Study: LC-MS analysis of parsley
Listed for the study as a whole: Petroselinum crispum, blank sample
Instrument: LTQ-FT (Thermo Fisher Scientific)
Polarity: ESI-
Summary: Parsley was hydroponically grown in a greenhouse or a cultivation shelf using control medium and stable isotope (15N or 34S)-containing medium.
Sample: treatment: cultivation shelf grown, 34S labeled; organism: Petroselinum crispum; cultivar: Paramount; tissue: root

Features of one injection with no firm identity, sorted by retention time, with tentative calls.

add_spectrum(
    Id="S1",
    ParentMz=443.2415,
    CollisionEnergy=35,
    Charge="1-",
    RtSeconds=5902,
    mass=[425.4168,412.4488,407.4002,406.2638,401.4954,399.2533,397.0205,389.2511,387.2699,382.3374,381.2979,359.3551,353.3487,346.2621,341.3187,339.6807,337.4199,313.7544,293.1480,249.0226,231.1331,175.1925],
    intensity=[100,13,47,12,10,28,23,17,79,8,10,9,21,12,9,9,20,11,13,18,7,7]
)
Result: Neutral losses: CO2 to 399.2533. No confident formula. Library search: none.

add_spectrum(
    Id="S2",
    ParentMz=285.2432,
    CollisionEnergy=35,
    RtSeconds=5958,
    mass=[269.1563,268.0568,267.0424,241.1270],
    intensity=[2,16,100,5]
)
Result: Best ion formula, uncertain: C17H33O3-. Much of the strong signal is not assigned to this ion. The spectrum may be mixed.

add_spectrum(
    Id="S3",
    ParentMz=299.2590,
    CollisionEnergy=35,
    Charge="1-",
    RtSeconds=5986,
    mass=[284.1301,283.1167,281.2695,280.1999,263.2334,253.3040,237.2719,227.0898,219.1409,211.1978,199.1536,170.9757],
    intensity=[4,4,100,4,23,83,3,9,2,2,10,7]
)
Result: Best ion formula, uncertain: C18H35O3-. Much of the strong signal is not assigned to this ion.

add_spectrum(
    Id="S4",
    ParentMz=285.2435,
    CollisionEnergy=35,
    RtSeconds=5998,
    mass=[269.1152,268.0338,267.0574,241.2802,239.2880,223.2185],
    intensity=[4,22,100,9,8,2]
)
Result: Best ion formula, uncertain: C17H33O3-. Much of the strong signal is not assigned to this ion.

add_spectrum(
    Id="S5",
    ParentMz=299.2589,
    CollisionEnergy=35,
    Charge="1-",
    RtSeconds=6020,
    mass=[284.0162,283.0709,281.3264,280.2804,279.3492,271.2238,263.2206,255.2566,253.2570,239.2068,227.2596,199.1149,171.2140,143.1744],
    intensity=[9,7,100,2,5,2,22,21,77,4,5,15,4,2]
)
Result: Best ion formula, uncertain: C18H35O3-. Much of the strong signal is not assigned to this ion.

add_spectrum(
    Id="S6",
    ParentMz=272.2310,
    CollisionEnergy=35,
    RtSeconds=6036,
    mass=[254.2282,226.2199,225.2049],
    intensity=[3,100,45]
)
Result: Ion formula C16H31O3-; adduct and structure open. What was isolated is the M+1 isotope of that ion.

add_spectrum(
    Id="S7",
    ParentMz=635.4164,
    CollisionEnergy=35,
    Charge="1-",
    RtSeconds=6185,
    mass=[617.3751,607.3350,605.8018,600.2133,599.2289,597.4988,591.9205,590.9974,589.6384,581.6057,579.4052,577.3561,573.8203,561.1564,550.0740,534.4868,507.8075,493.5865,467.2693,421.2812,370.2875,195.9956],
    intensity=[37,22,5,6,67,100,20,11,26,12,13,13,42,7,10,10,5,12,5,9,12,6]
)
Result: Best ion formula, uncertain: C36H59O9-. Much of the strong signal is not assigned to this ion.

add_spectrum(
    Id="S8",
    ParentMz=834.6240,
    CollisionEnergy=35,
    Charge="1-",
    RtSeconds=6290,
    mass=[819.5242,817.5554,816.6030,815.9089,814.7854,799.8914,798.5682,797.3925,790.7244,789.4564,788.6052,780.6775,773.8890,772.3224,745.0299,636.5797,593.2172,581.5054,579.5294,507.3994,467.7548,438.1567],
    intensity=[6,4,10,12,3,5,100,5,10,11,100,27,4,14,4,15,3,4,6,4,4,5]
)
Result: Best ion formula, uncertain: C45H89NO10P-. Much of the strong signal is not assigned to this ion.

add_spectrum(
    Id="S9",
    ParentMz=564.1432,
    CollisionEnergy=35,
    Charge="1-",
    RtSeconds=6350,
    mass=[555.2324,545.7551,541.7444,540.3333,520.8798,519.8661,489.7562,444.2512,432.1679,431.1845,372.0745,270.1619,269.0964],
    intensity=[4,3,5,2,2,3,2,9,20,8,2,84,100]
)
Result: Best ion formula, uncertain: C26H27O14-. What was isolated is the M+1 isotope of that ion. Confidence 0.80.

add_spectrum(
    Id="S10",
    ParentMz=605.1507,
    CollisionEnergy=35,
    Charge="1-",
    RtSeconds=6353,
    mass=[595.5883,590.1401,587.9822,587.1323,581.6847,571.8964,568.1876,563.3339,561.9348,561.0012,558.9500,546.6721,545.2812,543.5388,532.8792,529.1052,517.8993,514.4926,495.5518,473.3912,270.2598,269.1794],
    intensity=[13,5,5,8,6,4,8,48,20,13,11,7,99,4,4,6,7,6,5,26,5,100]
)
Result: Best ion formula, uncertain: C28H29O15-. Much of the strong signal is not assigned to this ion.

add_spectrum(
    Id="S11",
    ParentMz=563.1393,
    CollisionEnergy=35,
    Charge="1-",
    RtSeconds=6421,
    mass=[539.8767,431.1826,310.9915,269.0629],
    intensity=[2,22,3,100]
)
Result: Best ion formula, uncertain: C26H27O14-. This scan alone may not settle the call.
